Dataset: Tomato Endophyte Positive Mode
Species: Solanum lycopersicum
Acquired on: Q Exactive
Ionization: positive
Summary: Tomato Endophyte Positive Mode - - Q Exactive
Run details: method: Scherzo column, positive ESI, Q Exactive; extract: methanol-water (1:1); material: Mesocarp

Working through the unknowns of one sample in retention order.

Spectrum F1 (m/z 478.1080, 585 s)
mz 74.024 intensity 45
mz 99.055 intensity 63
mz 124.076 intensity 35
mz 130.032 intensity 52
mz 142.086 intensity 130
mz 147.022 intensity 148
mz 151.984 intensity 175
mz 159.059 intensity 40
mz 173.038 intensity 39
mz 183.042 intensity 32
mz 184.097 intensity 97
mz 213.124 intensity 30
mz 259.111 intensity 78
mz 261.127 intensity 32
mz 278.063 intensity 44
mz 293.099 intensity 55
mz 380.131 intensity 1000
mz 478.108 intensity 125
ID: Losses from the precursor: H3PO4 to 380.131. Fragments with one fitting formula: 142.086 C7H12NO2+, 99.055 C4H7N2O+. Formula: undetermined. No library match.

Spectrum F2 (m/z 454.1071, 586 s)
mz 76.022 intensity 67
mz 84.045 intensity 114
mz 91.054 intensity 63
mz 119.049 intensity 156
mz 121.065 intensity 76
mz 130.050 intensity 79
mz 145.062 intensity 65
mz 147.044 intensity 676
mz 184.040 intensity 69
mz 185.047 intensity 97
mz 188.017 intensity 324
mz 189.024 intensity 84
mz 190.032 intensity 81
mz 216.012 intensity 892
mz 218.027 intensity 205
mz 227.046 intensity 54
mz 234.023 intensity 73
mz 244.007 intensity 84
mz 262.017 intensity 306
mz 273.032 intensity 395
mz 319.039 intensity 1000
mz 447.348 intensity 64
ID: Best ion formula, uncertain: C22H20N3O6S+.
Fragment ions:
  76.022: C2H6NS+
  84.045: C4H6NO+
  91.054: C7H7+
  119.049: C8H7O+
  121.065: C8H9O+
  130.050: C5H8NO3+
  147.044: C9H7O2+
  188.017: C10H6NOS+
  190.032: C10H8NOS+
  216.012: C11H6NO2S+
  218.027: C11H8NO2S+
  227.046: C12H7N2O3+
  234.023: C11H8NO3S+
  262.017: C12H8NO4S+
  319.039: C14H11N2O5S+

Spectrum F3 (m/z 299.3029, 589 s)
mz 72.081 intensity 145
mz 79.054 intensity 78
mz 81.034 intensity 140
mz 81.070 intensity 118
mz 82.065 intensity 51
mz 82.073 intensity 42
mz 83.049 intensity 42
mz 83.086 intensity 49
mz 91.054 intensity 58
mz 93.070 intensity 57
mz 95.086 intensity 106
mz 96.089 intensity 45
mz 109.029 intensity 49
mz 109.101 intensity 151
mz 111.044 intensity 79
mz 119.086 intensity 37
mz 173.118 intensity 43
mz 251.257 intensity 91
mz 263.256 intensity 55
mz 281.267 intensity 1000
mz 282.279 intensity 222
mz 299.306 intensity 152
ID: C18H39N2O+; most likely C18H38N2O as [M+H]+. No structure assigned.

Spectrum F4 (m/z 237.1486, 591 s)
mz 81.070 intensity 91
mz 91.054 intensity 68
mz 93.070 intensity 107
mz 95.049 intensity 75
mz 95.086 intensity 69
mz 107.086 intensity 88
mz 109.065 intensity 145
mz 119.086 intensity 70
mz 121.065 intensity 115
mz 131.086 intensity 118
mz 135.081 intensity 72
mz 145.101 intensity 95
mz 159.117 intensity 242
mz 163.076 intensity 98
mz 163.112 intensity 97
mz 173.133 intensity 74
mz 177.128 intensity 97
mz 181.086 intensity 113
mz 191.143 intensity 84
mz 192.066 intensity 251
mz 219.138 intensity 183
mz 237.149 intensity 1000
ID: Composition C14H21O3+; not identified further.
Fragment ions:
  81.070: C6H9+
  91.054: C7H7+
  93.070: C7H9+
  95.049: C6H7O+
  95.086: C7H11+
  107.086: C8H11+
  109.065: C7H9O+
  119.086: C9H11+
  121.065: C8H9O+
  131.086: C10H11+
  135.081: C9H11O+
  145.101: C11H13+ (loss of C3H8O3)
  159.117: C12H15+ (loss of C2H6O3)
  163.076: C10H11O2+ (loss of C4H10O)
  163.112: C11H15O+ (loss of C3H6O2)
  173.133: C13H17+ (loss of CH2O2 + H2O)
  177.128: C12H17O+ (loss of C2H4O2)
  181.086: C10H13O3+ (loss of C4H8)
  191.143: C13H19O+ (loss of CH2O2)
  219.138: C14H19O2+ (loss of H2O)
  237.149: precursor

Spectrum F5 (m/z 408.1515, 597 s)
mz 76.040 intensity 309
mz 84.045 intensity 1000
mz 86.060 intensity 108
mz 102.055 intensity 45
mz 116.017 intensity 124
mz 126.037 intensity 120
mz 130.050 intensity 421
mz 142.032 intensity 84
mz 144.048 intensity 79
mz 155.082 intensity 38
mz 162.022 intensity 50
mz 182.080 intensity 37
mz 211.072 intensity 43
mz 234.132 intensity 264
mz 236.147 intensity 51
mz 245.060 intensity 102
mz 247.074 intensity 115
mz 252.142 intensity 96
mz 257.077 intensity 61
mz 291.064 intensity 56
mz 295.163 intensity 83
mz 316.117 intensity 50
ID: Losses from the precursor: C12H20O10 to 84.045. Fragments with one fitting formula: 130.050 C5H8NO3+, 86.060 C4H8NO+, 84.045 C4H6NO+, 76.040 C2H6NO2+. Often a marker: 84.045 (glutamate or glutamine fragment); isomers are possible. Formula: undetermined. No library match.

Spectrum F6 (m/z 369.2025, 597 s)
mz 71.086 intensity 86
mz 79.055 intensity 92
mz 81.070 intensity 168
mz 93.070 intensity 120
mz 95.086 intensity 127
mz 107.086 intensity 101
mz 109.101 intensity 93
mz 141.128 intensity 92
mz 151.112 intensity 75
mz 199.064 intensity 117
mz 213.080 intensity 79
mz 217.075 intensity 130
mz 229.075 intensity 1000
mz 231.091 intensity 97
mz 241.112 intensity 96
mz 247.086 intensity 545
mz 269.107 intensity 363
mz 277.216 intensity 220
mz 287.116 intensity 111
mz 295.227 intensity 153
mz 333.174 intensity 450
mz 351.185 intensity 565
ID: Fragments with one fitting formula: 151.112 C10H15O+, 141.128 C9H17O+, 109.101 C8H13+, 107.086 C8H11+, 95.086 C7H11+, 93.070 C7H9+, 81.070 C6H9+, 79.055 C6H7+, 71.086 C5H11+. Formula: undetermined. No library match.

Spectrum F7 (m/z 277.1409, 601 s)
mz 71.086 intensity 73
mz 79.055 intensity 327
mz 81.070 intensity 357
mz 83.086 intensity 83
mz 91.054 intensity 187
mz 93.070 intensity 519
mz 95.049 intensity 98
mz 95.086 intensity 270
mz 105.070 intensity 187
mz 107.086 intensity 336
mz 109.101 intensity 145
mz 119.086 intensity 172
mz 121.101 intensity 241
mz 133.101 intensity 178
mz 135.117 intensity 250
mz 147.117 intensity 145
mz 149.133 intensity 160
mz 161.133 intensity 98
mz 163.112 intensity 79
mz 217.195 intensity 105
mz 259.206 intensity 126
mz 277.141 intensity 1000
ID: C14H22NaO4+; most likely C14H22O4 as [M+Na]+. No structure assigned.
Fragment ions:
  71.086: C5H11+
  79.055: C6H7+
  81.070: C6H9+
  83.086: C6H11+
  91.054: C7H7+
  93.070: C7H9+
  95.049: C6H7O+
  95.086: C7H11+
  105.070: C8H9+
  107.086: C8H11+
  109.101: C8H13+
  119.086: C9H11+
  121.101: C9H13+
  133.101: C10H13+
  135.117: C10H15+
  147.117: C11H15+
  149.133: C11H17+
  161.133: C12H17+
  163.112: C11H15O+
  277.141: precursor

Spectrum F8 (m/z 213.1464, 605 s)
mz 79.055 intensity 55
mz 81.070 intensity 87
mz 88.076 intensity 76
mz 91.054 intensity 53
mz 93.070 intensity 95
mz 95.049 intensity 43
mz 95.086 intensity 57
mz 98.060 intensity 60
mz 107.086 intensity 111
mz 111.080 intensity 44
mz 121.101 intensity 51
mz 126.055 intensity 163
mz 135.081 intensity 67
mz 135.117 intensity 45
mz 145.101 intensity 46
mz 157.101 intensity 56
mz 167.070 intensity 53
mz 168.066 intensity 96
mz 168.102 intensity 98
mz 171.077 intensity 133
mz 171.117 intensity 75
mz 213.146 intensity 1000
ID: Fragments with one fitting formula: 135.117 C10H15+. Formula: undetermined. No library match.

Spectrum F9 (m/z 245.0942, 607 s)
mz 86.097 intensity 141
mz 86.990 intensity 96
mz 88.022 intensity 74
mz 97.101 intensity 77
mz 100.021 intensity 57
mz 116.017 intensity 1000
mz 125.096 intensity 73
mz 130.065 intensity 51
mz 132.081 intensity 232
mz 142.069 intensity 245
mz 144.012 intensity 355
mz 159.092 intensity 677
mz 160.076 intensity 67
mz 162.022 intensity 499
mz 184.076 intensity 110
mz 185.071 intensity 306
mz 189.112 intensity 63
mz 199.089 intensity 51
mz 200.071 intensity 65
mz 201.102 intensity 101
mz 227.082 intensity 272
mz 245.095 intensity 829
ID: Fragments with one fitting formula: 159.092 C10H11N2+, 125.096 C8H13O+, 97.101 C7H13+, 86.097 C5H12N+. Often a marker: 159.092 (tryptophan immonium); isomers are possible. Formula: undetermined. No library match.

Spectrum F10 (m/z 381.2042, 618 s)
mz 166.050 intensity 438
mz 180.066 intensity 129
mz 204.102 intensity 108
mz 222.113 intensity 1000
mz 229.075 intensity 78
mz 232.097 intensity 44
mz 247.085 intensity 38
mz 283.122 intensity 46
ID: Best ion formula, uncertain: C22H30NaO4+. This scan alone may not settle the call. Some main peaks are unassigned, so the spectrum may be mixed.

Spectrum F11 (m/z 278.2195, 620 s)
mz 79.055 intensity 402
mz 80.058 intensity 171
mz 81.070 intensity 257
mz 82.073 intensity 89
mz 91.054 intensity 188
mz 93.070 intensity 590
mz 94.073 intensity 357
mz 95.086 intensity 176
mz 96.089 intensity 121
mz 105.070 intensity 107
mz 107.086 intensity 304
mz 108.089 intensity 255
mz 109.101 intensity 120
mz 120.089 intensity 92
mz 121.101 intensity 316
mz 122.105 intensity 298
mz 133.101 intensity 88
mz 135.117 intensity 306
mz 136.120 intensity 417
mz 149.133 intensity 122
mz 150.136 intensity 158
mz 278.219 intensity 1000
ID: C18H29O2+; most likely C18H28O2 as [M+H]+. No structure assigned. The selected precursor is its M+1 isotope peak.

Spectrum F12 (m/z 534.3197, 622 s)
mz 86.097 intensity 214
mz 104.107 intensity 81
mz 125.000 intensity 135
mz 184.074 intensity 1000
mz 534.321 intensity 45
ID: Likely the lipid PC 18:2 (C26H48NO8P, [M+H]+).
Fragment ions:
  86.097: C5H12N+
  104.107: C5H14NO+
  125.000: C2H6O4P+
  184.074: C5H15NO4P+
  534.321: precursor

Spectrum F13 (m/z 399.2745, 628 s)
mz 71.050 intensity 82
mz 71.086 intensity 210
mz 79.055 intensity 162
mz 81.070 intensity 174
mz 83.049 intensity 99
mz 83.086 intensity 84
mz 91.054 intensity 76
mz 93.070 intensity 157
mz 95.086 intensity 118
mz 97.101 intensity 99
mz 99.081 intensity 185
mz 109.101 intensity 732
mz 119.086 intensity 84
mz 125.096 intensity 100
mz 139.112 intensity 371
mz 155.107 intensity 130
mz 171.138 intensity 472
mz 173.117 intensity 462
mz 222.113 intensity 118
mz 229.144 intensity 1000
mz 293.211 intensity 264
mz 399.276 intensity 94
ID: C22H39O6+; most likely C22H38O6 as [M+H]+. No structure assigned.
Fragment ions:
  71.050: C4H7O+
  71.086: C5H11+
  79.055: C6H7+
  81.070: C6H9+
  83.049: C5H7O+
  83.086: C6H11+
  91.054: C7H7+
  93.070: C7H9+
  95.086: C7H11+
  97.101: C7H13+
  99.081: C6H11O+
  109.101: C8H13+
  119.086: C9H11+
  125.096: C8H13O+
  139.112: C9H15O+
  155.107: C9H15O2+
  171.138: C10H19O2+
  173.117: C9H17O3+
  229.144: C12H21O4+
  293.211: C18H29O3+
  399.276: precursor

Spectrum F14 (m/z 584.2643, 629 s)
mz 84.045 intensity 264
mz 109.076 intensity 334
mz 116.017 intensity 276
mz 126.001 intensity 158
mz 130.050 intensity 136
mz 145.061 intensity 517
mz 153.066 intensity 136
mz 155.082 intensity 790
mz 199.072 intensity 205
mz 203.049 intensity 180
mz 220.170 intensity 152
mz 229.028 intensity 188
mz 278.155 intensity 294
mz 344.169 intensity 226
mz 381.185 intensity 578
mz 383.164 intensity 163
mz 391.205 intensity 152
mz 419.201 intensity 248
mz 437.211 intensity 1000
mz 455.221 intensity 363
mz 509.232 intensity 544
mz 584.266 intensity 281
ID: Best ion formula, uncertain: C27H42N3O9S+. This ion alone may not settle the call.
Fragment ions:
  84.045: C4H6NO+
  109.076: C6H9N2+
  116.017: C4H6NOS+
  126.001: C5H4NOS+
  130.050: C5H8NO3+
  145.061: C5H9N2O3+
  153.066: C7H9N2O2+
  155.082: C7H11N2O2+
  199.072: C8H11N2O4+
  220.170: C14H22NO+
  278.155: C19H20NO+
  344.169: C20H26NO2S+
  381.185: C19H29N2O4S+
  383.164: C18H27N2O5S+
  391.205: C21H31N2O3S+
  419.201: C22H31N2O4S+
  437.211: C22H33N2O5S+
  455.221: C22H35N2O6S+
  509.232: C25H37N2O7S+ (loss of C2H5NO2)
  584.266: precursor

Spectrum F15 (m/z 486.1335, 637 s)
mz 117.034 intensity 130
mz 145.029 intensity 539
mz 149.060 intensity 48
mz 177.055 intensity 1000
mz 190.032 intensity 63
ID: Candidate ion formulas, none certain: C31H20NO5+ 0.64; C23H24N3O7S+ 0.35. If right, neutral C31H19NO5, [M+H]+. Assuming C31H20NO5+: assigned ions: 177.055 C10H9O3+, 149.060 C9H9O2+, 145.029 C9H5O2+, 117.034 C8H5O+. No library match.
